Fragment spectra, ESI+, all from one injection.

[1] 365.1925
58.0656 (9) [C3H8N+], 70.0655 (10) [C4H8N+], 74.0604 (11) [C3H8NO+], 84.0447 (6) [C4H6NO+], 84.0810 (7) [C5H10N+], 86.0603 (6) [C4H8NO+], 86.0966 (26) [C5H12N+], 87.0442 (7) [C4H7O2+], 96.0445 (7) [C5H6NO+], 98.0602 (6) [C5H8NO+], 116.0707 (7) [C5H10NO2+], 126.0551 (8) [C6H8NO2+], 132.1022 (9) [C6H14NO2+], 136.0759 (31) [C8H10NO+], 144.0657 (8) [C6H10NO3+], 147.0554 (24) [C8H7N2O+], 154.0865 (6) [C8H12NO2+], 167.0704 (13) [C9H11O3+], 170.0817 (12) [C8H12NO3+], 177.0547 (7) [C10H9O3+], 178.0864 (6) [C10H12NO2+], 182.0815 (9) [C9H12NO3+], 185.0559 (8) [C7H9N2O4+], 190.0613 (100), 203.0352 (7), 215.1392 (8) [C10H19N2O3+], 223.1558 (6), 227.0914 (11), 233.1498 (10) [C10H21N2O4+], 235.0830 (12), 259.0717 (7), 267.1347 (7) [C13H19N2O4+], 281.1501 (18) [C14H21N2O4+], 299.1603 (9) [C14H23N2O5+], 311.1605 (37) [C15H23N2O5+], 329.1716 (10) [C15H25N2O6+]
Call: Likely formula C15H28N2O8 ([M+H]+, ion C15H29N2O8+). This scan alone may not settle the call. Retention time: 47 s.

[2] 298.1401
70.0655 (23) [C4H8N+], 84.0446 (3), 116.0708 (100) [C5H10NO2+], 117.0741 (5), 155.0817 (17) [C7H11N2O2+], 183.0767 (4)
Call: Likely formula C13H19N3O5 ([M+H]+, ion C13H20N3O5+). Retention time: 43 s.
Candidates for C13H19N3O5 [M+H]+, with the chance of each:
- CC(NC(=O)C1CCC(=O)N1)C(=O)N1CCCC1C(=O)O (in silico) (22%)
- something else (78%)

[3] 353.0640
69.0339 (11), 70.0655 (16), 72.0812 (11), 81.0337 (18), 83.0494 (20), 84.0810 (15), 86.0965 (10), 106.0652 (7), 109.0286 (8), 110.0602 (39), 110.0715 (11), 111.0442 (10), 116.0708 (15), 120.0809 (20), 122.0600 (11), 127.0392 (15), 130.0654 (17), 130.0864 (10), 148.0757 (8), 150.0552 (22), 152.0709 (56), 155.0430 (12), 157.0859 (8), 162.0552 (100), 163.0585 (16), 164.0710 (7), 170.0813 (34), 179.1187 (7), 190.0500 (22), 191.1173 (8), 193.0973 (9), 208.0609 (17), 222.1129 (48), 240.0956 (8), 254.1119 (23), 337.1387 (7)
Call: By mass alone: 170.0813 C8H12NO3+, 157.0859 C8H13O3+, 152.0709 C8H10NO2+, 130.0864 C6H12NO2+, 130.0654 C9H8N+, 127.0392 C6H7O3+, 122.0600 C7H8NO+, 120.0809 C8H10N+, 116.0708 C5H10NO2+, 111.0442 C6H7O2+, 110.0715 C5H8N3+, 110.0602 C6H8NO+, 109.0286 C6H5O2+, 106.0652 C7H8N+, 86.0965 C5H12N+, 84.0810 C5H10N+, 83.0494 C5H7O+, 81.0337 C5H5O+, 72.0812 C4H10N+, 70.0655 C4H8N+, 69.0339 C4H5O+. Often a marker: 130.0654 (indole methylene), 120.0809 (phenylalanine immonium), 84.0810 (lysine or pipecolate immonium); isomers are possible. Retention time: 46 s.

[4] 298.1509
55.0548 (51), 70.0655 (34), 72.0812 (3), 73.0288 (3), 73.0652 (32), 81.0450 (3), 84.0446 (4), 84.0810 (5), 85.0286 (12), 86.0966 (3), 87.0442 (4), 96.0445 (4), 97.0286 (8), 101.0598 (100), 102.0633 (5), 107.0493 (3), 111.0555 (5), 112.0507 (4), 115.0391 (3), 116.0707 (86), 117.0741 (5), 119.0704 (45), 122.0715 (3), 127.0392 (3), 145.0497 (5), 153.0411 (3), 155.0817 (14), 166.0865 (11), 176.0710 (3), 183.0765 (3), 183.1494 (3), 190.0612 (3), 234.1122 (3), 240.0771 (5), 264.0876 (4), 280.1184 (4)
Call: By mass alone: 166.0865 C9H12NO2+, 155.0817 C7H11N2O2+, 119.0704 C5H11O3+, 116.0707 C5H10NO2+, 111.0555 C5H7N2O+, 101.0598 C5H9O2+, 97.0286 C5H5O2+, 85.0286 C4H5O2+, 84.0810 C5H10N+, 73.0652 C4H9O+, 70.0655 C4H8N+, 55.0548 C4H7+. Often a marker: 70.0655 (proline immonium); isomers are possible. Formula candidates: C12H20N5O4+ (89% of fragment height). Retention time: 40 s.

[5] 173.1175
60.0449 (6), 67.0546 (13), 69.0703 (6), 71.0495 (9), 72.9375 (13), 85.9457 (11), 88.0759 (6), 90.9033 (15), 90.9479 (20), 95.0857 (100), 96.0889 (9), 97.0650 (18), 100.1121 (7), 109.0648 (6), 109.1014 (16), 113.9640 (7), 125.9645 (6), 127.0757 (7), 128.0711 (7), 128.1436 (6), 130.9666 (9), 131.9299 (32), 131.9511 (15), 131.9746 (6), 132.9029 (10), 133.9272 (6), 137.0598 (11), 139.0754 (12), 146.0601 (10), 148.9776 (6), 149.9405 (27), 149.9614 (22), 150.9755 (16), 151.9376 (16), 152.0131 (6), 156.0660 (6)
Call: Likely formula C9H16O3 ([M+H]+, ion C9H17O3+). Much of the strong signal is not assigned to this ion. Retention time: 8 s.

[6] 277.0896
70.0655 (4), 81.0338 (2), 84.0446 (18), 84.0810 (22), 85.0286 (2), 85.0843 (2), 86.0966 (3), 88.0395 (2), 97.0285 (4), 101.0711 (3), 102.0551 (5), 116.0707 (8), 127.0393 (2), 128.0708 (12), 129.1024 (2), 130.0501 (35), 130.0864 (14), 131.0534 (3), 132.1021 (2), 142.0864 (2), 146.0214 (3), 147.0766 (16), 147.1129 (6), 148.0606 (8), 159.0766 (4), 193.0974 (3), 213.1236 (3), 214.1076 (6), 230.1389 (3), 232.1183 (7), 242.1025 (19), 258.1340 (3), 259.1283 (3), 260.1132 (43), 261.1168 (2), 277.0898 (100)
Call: By mass alone: 159.0766 C6H11N2O3+, 148.0606 C5H10NO4+, 147.0766 C5H11N2O3+, 130.0864 C6H12NO2+, 130.0501 C5H8NO3+, 129.1024 C6H13N2O+, 128.0708 C6H10NO2+, 116.0707 C5H10NO2+, 102.0551 C4H8NO2+, 101.0711 C4H9N2O+, 97.0285 C5H5O2+, 86.0966 C5H12N+, 85.0286 C4H5O2+, 84.0810 C5H10N+, 84.0446 C4H6NO+, 81.0338 C5H5O+, 70.0655 C4H8N+. Often a marker: 84.0810 (lysine or pipecolate immonium), 84.0446 (glutamate or glutamine fragment); isomers are possible. Retention time: 16 s.

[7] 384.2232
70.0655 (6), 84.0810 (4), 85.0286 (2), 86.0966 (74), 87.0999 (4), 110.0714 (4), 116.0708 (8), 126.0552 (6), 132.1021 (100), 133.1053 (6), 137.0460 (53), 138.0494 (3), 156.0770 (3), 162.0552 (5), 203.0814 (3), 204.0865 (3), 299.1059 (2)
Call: By mass alone: 137.0460 C5H5N4O+, 132.1021 C6H14NO2+, 126.0552 C6H8NO2+, 116.0708 C5H10NO2+, 86.0966 C5H12N+, 70.0655 C4H8N+. Often a marker: 86.0966 (leucine or isoleucine immonium); isomers are possible. Retention time: 23 s.

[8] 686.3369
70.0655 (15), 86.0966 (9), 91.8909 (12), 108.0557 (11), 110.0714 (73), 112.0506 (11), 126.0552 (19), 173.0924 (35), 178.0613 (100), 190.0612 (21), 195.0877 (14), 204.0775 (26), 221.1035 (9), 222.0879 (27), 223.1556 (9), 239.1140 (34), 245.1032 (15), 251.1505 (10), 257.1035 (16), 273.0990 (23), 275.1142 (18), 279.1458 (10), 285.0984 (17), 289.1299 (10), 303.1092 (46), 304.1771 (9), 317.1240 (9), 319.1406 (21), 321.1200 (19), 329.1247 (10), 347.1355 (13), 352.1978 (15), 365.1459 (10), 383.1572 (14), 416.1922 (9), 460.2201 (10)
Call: By mass alone: 173.0924 C7H13N2O3+, 126.0552 C6H8NO2+, 112.0506 C4H6N3O+, 110.0714 C5H8N3+, 108.0557 C5H6N3+, 86.0966 C5H12N+, 70.0655 C4H8N+. Often a marker: 110.0714 (histidine immonium), 70.0655 (proline immonium); isomers are possible. Retention time: 48 s.

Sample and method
Source: Mus musculus
MS platform: Q Exactive
Sample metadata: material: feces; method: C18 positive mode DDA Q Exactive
Data set: Maternal Infant Mouse Antibiotics
